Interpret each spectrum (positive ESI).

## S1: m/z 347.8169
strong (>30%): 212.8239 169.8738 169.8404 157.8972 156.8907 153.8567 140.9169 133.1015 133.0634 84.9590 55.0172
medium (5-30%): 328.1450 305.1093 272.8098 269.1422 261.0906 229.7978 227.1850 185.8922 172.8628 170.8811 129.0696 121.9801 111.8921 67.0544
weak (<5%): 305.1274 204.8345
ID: Likely inorganic or metal-containing ion. tR 900 s.

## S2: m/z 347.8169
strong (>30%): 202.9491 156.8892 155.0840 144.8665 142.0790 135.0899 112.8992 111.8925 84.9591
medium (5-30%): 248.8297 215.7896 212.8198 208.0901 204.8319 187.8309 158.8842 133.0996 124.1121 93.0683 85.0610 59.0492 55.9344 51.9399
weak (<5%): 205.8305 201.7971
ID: Likely inorganic or metal-containing ion. tR 900 s.

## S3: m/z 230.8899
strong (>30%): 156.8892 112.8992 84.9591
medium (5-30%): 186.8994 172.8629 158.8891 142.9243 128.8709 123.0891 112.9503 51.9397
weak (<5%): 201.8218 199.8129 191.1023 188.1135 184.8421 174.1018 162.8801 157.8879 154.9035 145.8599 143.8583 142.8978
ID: Likely inorganic or metal-containing ion. tR 901 s.

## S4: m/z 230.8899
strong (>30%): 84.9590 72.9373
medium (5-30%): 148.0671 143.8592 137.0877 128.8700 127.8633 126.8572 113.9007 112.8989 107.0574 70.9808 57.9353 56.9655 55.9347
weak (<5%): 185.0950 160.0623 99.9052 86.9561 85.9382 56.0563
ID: Likely inorganic or metal-containing ion. tR 901 s.

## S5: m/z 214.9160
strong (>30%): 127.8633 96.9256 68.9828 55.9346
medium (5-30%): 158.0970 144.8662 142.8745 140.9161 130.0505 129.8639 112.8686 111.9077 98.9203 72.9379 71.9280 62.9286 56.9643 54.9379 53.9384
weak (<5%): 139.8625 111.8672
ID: Likely inorganic or metal-containing ion. tR 902 s.

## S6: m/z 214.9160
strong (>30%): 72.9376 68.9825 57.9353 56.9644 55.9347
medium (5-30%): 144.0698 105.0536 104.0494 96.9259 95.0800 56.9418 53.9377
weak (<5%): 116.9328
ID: Likely inorganic or metal-containing ion. tR 902 s.

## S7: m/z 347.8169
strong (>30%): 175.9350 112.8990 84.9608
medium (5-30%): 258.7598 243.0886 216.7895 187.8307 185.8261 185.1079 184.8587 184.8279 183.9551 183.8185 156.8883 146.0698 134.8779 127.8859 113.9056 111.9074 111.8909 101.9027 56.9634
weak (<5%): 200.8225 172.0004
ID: Likely inorganic or metal-containing ion. tR 903 s.

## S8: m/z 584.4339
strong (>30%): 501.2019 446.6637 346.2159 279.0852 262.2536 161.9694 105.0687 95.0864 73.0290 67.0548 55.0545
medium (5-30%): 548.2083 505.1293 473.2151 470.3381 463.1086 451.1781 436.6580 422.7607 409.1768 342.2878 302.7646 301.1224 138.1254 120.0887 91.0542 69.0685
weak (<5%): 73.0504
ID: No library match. Formula: undetermined. Low-mass fragments fit 91.0542 C7H7+, 73.0290 C3H5O2+, 67.0548 C5H7+, 55.0545 C4H7+. tR 903 s.

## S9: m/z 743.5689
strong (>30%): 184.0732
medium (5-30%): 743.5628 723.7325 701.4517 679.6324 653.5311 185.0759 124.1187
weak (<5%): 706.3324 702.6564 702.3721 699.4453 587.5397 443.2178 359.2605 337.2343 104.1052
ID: C41H80N2O7P+; most likely C41H79N2O7P as [M+H]+. No structure assigned. tR 903 s.
Assigned peaks: m/z 743.5628 precursor; m/z 184.0732 C5H15NO4P+

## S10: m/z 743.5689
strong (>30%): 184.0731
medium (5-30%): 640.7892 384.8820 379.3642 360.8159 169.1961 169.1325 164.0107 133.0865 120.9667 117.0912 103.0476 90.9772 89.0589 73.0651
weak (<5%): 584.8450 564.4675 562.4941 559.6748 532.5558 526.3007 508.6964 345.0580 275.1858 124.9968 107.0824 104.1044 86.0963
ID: C41H80N2O7P+; most likely C41H79N2O7P as [M+H]+. No structure assigned. tR 904 s.
Assigned peaks: m/z 184.0731 C5H15NO4P+; m/z 169.1325 C9H17N2O+; m/z 164.0107 C4H7NO4P+; m/z 117.0912 C6H13O2+; m/z 73.0651 C4H9O+

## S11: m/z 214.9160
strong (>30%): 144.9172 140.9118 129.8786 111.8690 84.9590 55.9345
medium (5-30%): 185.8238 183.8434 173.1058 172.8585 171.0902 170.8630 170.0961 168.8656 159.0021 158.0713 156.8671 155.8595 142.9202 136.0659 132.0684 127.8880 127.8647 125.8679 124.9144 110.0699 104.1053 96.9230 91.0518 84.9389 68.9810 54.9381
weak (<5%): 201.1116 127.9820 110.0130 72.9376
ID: Likely inorganic or metal-containing ion. tR 904 s.

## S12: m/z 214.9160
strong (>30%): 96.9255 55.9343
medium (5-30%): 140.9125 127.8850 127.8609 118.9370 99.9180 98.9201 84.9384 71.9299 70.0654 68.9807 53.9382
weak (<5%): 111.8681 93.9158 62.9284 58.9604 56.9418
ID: Likely inorganic or metal-containing ion. tR 904 s.

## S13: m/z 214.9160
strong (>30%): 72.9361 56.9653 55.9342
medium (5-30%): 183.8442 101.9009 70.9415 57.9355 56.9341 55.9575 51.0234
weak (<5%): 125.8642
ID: Likely inorganic or metal-containing ion. tR 905 s.

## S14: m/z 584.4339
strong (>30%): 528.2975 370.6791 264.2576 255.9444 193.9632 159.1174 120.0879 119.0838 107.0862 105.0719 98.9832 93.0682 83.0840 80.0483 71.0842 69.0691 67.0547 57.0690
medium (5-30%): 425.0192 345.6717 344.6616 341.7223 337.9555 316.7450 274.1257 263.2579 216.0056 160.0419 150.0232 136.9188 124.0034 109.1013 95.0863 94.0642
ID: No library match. Formula: undetermined. Low-mass fragments fit 159.1174 C12H15+, 109.1013 C8H13+, 107.0862 C8H11+, 95.0863 C7H11+, 94.0642 C6H8N+, 69.0691 C5H9+, 67.0547 C5H7+, 57.0690 C4H9+. tR 905 s.

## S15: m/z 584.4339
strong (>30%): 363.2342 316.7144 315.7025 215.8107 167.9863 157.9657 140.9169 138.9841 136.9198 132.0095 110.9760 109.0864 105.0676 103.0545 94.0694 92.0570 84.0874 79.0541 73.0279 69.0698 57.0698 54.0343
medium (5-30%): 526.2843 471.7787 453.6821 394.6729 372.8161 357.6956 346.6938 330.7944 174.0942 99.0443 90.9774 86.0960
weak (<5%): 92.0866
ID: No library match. Formula: undetermined. Low-mass fragments fit 103.0545 C8H7+, 99.0443 C5H7O2+, 86.0960 C5H12N+, 79.0541 C6H7+, 73.0279 C3H5O2+, 69.0698 C5H9+, 57.0698 C4H9+, 54.0343 C3H4N+. tR 905 s.

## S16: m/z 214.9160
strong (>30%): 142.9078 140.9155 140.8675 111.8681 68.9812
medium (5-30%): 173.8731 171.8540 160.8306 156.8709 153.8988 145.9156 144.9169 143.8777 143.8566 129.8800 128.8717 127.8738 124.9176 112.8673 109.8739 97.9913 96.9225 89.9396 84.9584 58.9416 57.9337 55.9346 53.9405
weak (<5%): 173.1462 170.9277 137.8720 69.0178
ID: Likely inorganic or metal-containing ion. tR 905 s.

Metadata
Organism: Tunicata
MS platform: 6545 Q-TOF LC/MS
Preparation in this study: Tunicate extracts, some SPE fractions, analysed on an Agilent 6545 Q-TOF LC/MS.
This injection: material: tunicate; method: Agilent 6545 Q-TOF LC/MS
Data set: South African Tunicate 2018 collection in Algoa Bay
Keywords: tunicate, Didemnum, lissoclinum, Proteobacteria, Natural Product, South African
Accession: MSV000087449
